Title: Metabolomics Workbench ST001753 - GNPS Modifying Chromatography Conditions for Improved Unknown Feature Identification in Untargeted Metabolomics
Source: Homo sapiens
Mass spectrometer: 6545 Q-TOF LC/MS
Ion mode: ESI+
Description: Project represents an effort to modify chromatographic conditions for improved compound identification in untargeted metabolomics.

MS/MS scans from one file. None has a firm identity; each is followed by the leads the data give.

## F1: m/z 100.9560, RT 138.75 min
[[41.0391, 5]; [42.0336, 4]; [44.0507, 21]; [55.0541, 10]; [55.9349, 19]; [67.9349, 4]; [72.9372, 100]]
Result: Reads as inorganic or metal-containing ion.

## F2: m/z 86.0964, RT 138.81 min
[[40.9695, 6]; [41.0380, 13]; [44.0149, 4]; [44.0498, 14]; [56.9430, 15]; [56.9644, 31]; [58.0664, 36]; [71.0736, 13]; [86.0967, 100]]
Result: Likely formula C5H11N ([M+H]+, ion C5H12N+).

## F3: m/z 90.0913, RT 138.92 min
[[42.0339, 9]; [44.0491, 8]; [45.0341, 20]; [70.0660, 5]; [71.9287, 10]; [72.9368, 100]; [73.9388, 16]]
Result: The ion is C4H12NO+. Much of the strong signal is not assigned to this ion.
